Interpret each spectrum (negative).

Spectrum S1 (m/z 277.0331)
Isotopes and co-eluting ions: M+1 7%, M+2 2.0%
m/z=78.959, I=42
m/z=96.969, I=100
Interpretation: Ion C6H14O10P-, likely [M-H]- of C6H15O10P; structure open. Likely class: Organic phosphoric acids and derivatives. Estimated probability 0.98. It comes off at 0.7 min. Collision energy 35.
Peak assignments: 78.959 O3P-; 96.969 H2O4P-
Possible structures (probability): 29% O=P(O)(O)OC(O)C(O)C(O)C(O)C(O)CO as [M-H]-; 16% Xylitol 5-phosphate, O=P(O)(O)OCC(O)C(O)C(O)CO as [M+HCOO]-; 3% O=P(O)(O)OCC(O)C(O)C(O)C(O)C(O)O as [M-H]- (in silico); 52% not listed

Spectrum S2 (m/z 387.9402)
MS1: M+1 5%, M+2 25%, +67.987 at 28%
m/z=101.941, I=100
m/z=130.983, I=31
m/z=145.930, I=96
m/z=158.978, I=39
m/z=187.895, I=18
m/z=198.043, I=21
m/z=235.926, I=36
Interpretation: Reads as inorganic or metal-containing ion. Estimated probability 0.80. It comes off at 0.5 min. Collision energy 35.

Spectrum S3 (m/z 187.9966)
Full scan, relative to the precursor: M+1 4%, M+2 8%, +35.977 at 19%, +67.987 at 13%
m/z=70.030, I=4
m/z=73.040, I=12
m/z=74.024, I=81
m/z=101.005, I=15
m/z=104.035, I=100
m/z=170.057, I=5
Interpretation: Unknown. It comes off at 0.7 min. Collision energy 35.

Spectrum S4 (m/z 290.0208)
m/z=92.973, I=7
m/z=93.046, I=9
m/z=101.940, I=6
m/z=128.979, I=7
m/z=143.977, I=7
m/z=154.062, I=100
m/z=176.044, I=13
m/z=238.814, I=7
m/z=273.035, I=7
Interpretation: No confident match or formula. The spectrum may be mixed. It comes off at 0.6 min. Collision energy 35.

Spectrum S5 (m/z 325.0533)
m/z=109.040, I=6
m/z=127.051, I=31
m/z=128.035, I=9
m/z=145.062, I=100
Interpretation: Ranked ion formulas (unconfirmed): C10H17N2O6S2- (100% of fragment height). If right, neutral C10H18N2O6S2, [M-H]-. If C10H17N2O6S2-: assigned ions: 145.062 C5H9N2O3-, 128.035 C5H6NO3-, 127.051 C5H7N2O2-, 109.040 C5H5N2O-. The spectrum may be mixed. It comes off at 0.7 min. Collision energy 35.

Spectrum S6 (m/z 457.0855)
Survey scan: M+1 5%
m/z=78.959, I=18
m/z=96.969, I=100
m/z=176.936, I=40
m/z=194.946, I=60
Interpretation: Reads as inorganic or metal-containing ion. Estimated probability 0.80. It comes off at 0.8 min. Collision energy 35.

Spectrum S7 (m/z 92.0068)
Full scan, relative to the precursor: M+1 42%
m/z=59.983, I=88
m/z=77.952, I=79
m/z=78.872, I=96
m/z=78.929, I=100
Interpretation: Reads as inorganic or metal-containing ion. Estimated probability 0.65. It comes off at 0.4 min. Collision energy 35.

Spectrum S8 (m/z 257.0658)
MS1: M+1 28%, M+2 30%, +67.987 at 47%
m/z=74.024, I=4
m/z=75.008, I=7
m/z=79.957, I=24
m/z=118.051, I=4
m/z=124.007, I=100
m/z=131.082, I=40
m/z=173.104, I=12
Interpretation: No confident match or formula. It comes off at 0.7 min. Collision energy 35.

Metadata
Sample origin: Homo sapiens
Acquired on: Thermo Fusion Tribrid Orbitrap
Preparation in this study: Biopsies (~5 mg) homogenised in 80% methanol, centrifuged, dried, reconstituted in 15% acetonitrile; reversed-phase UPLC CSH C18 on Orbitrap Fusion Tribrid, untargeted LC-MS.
Clinical group: non-IBD control
Material: colon biopsy
Treatment: none (non-IBD control)
Sample: sample source: Biopsy; factor: Control
Dataset: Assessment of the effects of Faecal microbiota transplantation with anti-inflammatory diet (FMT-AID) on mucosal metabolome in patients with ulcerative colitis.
